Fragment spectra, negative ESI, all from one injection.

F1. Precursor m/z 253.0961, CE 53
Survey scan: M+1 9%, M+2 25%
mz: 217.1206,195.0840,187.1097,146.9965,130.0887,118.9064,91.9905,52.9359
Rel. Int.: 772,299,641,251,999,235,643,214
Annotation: Best ion formula, uncertain: C9H18ClN2O4-. Another ion of the same compound would help confirm this. Retention time: 9.8 min.

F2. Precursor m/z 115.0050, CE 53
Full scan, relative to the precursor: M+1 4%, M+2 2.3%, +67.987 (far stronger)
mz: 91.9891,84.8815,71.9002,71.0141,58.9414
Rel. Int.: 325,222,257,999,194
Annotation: Losses from the precursor: CO2 to 71.0141, C4H8 to 58.9414. By mass alone: 71.0141 C3H3O2-. No confident formula. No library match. Retention time: 9.9 min.

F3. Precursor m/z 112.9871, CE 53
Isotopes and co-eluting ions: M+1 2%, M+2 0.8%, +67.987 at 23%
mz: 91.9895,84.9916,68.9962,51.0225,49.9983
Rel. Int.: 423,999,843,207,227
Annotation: Losses from the precursor: CO to 84.9916, CO2 to 68.9962. No confident formula. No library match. Retention time: 11.6 min.

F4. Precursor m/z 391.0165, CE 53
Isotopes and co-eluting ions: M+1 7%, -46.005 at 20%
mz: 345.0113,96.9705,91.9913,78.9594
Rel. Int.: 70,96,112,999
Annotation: Likely inorganic or metal-containing ion. Confidence 0.80. Retention time: 11.8 min.

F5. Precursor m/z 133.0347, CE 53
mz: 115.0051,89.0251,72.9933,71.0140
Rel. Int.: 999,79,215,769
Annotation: By mass alone: 71.0140 C3H3O2-. No confident formula. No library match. The spectrum may be mixed. Retention time: 12.1 min.

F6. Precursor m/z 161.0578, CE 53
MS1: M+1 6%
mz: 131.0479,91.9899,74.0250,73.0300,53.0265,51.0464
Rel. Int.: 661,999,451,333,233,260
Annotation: Losses from the precursor: CH2O to 131.0479. By mass alone: 74.0250 C2H4NO2-, 73.0300 C3H5O2-. Often a marker: 74.0250 (glycinate); isomers are possible. No confident formula. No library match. Retention time: 13.4 min.

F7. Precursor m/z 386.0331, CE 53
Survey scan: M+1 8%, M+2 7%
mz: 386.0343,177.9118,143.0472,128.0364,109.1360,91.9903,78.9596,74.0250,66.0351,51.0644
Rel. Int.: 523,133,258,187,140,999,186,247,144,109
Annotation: By mass alone: 74.0250 C2H4NO2-, 66.0351 C4H4N-. Often a marker: 74.0250 (glycinate); isomers are possible. No confident formula. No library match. Retention time: 13.5 min.

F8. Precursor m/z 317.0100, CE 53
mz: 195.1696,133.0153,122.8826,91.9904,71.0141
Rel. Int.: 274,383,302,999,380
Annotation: Best ion formula, uncertain: C12H11Cl2N2O4-. Confidence 0.59. Retention time: 13.6 min.
Fragment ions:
71.0141 C3H3O2-
91.9904 C2H3ClNO-

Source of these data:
Acquired on: Thermo Q Exactive Orbitrap
Run type: pooled QC
Sample: treatment group: Quality Control; sample source: Quality Control; material: Duodenum
Dataset: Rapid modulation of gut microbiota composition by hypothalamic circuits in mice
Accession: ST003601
